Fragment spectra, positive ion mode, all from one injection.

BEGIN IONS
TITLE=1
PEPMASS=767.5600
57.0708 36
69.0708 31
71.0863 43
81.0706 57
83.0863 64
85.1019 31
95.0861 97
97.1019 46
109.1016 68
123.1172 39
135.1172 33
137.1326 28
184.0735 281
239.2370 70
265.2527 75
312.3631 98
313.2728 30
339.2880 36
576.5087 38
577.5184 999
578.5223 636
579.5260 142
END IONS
Fragments with one fitting formula: 109.1016 C8H13+, 95.0861 C7H11+, 83.0863 C6H11+, 81.0706 C6H9+. Eluted at 15.2 min.

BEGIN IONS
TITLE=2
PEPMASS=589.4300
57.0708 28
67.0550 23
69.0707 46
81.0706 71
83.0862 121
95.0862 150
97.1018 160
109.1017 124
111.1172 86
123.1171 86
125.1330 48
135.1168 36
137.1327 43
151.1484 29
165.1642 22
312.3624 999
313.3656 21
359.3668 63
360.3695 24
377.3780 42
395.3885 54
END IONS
Fragments with one fitting formula: 123.1171 C9H15+, 111.1172 C8H15+, 109.1017 C8H13+, 97.1018 C7H13+, 95.0862 C7H11+, 83.0862 C6H11+, 81.0706 C6H9+. Eluted at 15.2 min.

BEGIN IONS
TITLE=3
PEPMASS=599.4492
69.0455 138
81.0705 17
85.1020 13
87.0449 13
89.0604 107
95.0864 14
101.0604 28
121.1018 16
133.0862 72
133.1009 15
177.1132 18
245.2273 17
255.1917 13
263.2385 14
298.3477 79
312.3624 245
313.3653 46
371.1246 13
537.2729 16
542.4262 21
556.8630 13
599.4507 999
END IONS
Composition C32H64NaO8+; not identified further. This ion alone may not settle the call. Eluted at 15.2 min.

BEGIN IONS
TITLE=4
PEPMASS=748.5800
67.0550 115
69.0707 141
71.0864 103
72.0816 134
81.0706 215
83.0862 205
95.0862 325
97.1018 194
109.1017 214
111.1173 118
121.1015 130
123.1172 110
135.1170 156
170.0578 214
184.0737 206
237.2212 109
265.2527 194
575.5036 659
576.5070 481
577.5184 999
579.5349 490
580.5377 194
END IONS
Fragments with one fitting formula: 135.1170 C10H15+, 123.1172 C9H15+, 121.1015 C9H13+, 111.1173 C8H15+, 109.1017 C8H13+, 97.1018 C7H13+, 95.0862 C7H11+, 83.0862 C6H11+, 81.0706 C6H9+, 72.0816 C4H10N+, 71.0864 C5H11+, 69.0707 C5H9+, 67.0550 C5H7+. Eluted at 15.3 min.

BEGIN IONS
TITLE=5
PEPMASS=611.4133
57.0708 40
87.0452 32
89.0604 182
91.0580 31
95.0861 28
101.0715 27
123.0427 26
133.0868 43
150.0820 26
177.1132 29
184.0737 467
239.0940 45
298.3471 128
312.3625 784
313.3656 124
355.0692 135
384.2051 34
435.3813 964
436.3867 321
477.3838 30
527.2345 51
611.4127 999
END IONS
Neutral losses: C6H8O6 to 435.3813. Fragments with one fitting formula: 89.0604 C4H9O2+. Often a marker: 89.0604 (polyethylene glycol unit); isomers are possible. Eluted at 15.4 min.

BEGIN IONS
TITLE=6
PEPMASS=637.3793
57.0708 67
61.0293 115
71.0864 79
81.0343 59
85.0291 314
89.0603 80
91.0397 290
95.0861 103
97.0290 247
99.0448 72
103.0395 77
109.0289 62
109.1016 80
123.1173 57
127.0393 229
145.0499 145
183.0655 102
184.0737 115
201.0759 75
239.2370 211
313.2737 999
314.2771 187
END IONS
Tentative composition C31H57O13+. Eluted at 15.4 min.
Peaks:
- 57.0708 C4H9+
- 61.0293 C2H5O2+
- 71.0864 C5H11+
- 81.0343 C5H5O+
- 85.0291 C4H5O2+
- 89.0603 C4H9O2+
- 91.0397 C3H7O3+
- 95.0861 C7H11+
- 97.0290 C5H5O2+
- 99.0448 C5H7O2+
- 103.0395 C4H7O3+
- 109.0289 C6H5O2+
- 109.1016 C8H13+
- 123.1173 C9H15+
- 127.0393 C6H7O3+
- 145.0499 C6H9O4+
- 183.0655 C9H11O4+
- 184.0737 C9H12O4+•
- 201.0759 C9H13O5+
- 239.2370 C16H31O+
- 313.2737 C19H37O3+

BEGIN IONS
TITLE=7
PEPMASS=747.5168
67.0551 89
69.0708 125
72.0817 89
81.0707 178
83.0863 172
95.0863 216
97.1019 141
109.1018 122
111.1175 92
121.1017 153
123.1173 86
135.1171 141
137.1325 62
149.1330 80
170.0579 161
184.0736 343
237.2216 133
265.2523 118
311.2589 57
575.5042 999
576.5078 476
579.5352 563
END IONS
Fragments with one fitting formula: 149.1330 C11H17+, 137.1325 C10H17+, 135.1171 C10H15+, 123.1173 C9H15+, 121.1017 C9H13+, 111.1175 C8H15+, 109.1018 C8H13+, 97.1019 C7H13+, 95.0863 C7H11+, 83.0863 C6H11+, 81.0707 C6H9+, 72.0817 C4H10N+, 69.0708 C5H9+, 67.0551 C5H7+. Formula candidates: C42H71N2O9+ 0.12. Eluted at 15.5 min.

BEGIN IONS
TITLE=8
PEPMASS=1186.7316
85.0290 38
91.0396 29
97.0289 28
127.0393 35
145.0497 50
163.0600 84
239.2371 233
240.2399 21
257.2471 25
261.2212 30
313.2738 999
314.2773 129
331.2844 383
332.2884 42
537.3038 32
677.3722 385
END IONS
Tentative composition C58H108NO23+. Eluted at 15.5 min.
Peaks:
- 145.0497 C6H9O4+
- 163.0600 C6H11O5+
- 239.2371 C16H31O+
- 313.2738 C19H37O3+
- 331.2844 C19H39O4+

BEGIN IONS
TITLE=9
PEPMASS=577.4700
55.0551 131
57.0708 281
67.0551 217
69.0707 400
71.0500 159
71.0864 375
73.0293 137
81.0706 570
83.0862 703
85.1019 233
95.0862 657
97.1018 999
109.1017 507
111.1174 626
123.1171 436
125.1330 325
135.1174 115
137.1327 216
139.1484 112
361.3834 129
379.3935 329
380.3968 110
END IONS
[M+H]+ of C32H64O8; probably CC(O)CCCCCCCCCCCCCCCCCCCCCC(O)CCOC1OC(CO)C(O)C(O)C1O or a near isomer. Class: Fatty Acyls. Eluted at 15.5 min.
Possible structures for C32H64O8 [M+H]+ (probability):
- CC(O)CCCCCCCCCCCCCCCCCCCCCC(O)CCOC1OC(CO)C(O)C(O)C1O: 37%
- other: 63%
Peaks:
- 55.0551 C4H7+
- 57.0708 C4H9+
- 67.0551 C5H7+
- 69.0707 C5H9+
- 71.0500 C4H7O+
- 71.0864 C5H11+
- 73.0293 C3H5O2+
- 81.0706 C6H9+
- 83.0862 C6H11+
- 85.1019 C6H13+
- 95.0862 C7H11+
- 97.1018 C7H13+
- 109.1017 C8H13+
- 111.1174 C8H15+
- 123.1171 C9H15+
- 125.1330 C9H17+
- 135.1174 C10H15+
- 137.1327 C10H17+
- 139.1484 C10H19+
- 379.3935 C26H51O+

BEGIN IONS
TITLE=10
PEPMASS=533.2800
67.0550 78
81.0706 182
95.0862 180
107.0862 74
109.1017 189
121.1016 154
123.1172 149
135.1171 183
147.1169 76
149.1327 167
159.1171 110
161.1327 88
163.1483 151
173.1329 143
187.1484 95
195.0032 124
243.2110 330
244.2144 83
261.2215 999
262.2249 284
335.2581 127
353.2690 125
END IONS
Fragments with one fitting formula: 173.1329 C13H17+, 163.1483 C12H19+, 161.1327 C12H17+, 159.1171 C12H15+, 149.1327 C11H17+, 147.1169 C11H15+, 135.1171 C10H15+, 123.1172 C9H15+, 121.1016 C9H13+, 109.1017 C8H13+, 107.0862 C8H11+, 95.0862 C7H11+, 81.0706 C6H9+, 67.0550 C5H7+. Eluted at 15.5 min.

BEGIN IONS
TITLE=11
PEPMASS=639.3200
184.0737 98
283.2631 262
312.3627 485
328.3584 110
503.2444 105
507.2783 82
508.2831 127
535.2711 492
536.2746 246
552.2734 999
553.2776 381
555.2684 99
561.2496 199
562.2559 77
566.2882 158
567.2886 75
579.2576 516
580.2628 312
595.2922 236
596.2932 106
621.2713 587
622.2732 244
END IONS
Tentative composition C37H43N4O6+. Eluted at 15.7 min.

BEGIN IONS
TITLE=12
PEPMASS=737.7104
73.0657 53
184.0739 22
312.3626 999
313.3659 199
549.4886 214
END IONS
Fragments with one fitting formula: 73.0657 C4H9O+. Formula candidates: C46H93N2O4+ 0.24. Eluted at 15.7 min.

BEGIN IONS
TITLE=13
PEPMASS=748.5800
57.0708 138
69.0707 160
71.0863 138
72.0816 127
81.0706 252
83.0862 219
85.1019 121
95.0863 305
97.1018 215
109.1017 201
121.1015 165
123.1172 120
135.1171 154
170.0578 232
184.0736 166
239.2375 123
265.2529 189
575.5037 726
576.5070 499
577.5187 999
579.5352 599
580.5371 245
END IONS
Fragments with one fitting formula: 135.1171 C10H15+, 123.1172 C9H15+, 121.1015 C9H13+, 109.1017 C8H13+, 97.1018 C7H13+, 95.0863 C7H11+, 85.1019 C6H13+, 83.0862 C6H11+, 81.0706 C6H9+, 72.0816 C4H10N+, 71.0863 C5H11+, 69.0707 C5H9+, 57.0708 C4H9+. Eluted at 15.8 min.

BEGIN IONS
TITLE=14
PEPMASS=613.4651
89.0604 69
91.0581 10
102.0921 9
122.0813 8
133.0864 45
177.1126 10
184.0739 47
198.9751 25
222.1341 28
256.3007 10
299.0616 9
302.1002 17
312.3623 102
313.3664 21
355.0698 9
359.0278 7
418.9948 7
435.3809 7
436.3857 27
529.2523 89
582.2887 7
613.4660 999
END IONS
Fragments with one fitting formula: 122.0813 C4H12NO3+, 102.0921 C5H12NO+, 89.0604 C4H9O2+. Often a marker: 89.0604 (polyethylene glycol unit); isomers are possible. Eluted at 15.8 min.

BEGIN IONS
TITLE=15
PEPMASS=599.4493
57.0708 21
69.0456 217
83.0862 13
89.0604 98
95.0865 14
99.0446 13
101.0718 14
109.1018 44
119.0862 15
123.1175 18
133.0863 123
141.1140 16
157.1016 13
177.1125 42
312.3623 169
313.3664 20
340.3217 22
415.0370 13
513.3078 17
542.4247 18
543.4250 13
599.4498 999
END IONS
Composition C32H64NaO8+; not identified further. This ion alone may not settle the call. Eluted at 15.9 min.

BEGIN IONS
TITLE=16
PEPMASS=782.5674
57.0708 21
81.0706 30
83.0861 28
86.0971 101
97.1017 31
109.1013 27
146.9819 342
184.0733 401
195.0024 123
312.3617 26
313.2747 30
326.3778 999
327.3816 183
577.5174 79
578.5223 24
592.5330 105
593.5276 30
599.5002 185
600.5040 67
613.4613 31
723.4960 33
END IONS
Tentative composition C42H82NNaO8P+. Eluted at 15.9 min.

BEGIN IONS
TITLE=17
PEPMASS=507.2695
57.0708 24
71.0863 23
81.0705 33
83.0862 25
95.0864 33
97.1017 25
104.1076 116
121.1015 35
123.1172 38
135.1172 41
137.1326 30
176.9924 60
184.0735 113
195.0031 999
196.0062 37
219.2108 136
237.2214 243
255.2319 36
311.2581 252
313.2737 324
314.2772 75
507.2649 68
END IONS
Likely the lipid LPG 16:0 (C22H45O9P, [M+Na]+). Eluted at 15.9 min.
Peaks:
- 135.1172 C10H15+
- 176.9924 C3H7NaO5P+
- 184.0735 C9H12O4+•
- 195.0031 C3H9NaO6P+
- 219.2108 C16H27+
- 237.2214 C16H29O+
- 313.2737 C19H37O3+

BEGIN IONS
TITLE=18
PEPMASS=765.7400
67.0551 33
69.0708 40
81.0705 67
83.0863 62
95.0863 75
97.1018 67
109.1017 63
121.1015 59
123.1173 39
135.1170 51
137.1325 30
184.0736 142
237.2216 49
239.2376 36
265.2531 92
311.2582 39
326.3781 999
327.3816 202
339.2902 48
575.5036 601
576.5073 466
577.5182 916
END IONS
Fragments with one fitting formula: 135.1170 C10H15+, 121.1015 C9H13+, 109.1017 C8H13+, 97.1018 C7H13+, 95.0863 C7H11+, 83.0863 C6H11+, 81.0705 C6H9+. Eluted at 15.9 min.

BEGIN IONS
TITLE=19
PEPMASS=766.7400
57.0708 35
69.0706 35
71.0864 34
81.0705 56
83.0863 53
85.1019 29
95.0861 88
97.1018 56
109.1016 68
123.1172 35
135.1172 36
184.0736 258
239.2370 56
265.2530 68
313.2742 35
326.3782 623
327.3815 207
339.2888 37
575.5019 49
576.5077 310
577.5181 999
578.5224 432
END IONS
Fragments with one fitting formula: 109.1016 C8H13+, 97.1018 C7H13+, 95.0861 C7H11+, 83.0863 C6H11+, 81.0705 C6H9+. Eluted at 15.9 min.

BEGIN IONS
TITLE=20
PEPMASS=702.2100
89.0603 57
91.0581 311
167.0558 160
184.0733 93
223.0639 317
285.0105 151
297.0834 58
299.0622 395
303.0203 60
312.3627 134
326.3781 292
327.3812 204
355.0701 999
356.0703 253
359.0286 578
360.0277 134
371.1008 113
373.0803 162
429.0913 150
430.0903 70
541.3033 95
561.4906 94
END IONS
Likely siloxane background ion. Eluted at 16.0 min.

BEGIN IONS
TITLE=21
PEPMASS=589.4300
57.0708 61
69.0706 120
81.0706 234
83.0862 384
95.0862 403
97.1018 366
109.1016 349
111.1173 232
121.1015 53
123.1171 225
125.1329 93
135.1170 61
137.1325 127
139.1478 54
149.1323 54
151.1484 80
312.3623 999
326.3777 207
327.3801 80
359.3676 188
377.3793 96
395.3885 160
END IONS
Fragments with one fitting formula: 151.1484 C11H19+, 137.1325 C10H17+, 135.1170 C10H15+, 125.1329 C9H17+, 123.1171 C9H15+, 121.1015 C9H13+, 111.1173 C8H15+, 109.1016 C8H13+, 97.1018 C7H13+, 95.0862 C7H11+, 83.0862 C6H11+, 81.0706 C6H9+, 69.0706 C5H9+, 57.0708 C4H9+. Eluted at 16.0 min.

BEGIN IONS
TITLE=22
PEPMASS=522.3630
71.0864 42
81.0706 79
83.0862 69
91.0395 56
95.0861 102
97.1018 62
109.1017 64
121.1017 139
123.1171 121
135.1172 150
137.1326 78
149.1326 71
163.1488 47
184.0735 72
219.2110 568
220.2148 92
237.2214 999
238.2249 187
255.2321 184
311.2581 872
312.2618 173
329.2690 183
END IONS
Fragments with one fitting formula: 149.1326 C11H17+, 137.1326 C10H17+, 135.1172 C10H15+, 123.1171 C9H15+, 121.1017 C9H13+, 109.1017 C8H13+, 97.1018 C7H13+, 95.0861 C7H11+, 91.0395 C3H7O3+, 83.0862 C6H11+, 81.0706 C6H9+. Formula candidates: C26H52NO9+ 0.31. Eluted at 16.0 min.

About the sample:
Sample origin: Nostoc punctiforme
Acquired on: Q Exactive
Preparation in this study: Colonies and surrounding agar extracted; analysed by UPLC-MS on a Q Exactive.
Genotype: wild type
Extract: colony and surrounding agar
Strain: ATCC 29133 (PCC 73102)
Study: Nostoc punctiforme ATCC 29133
MassIVE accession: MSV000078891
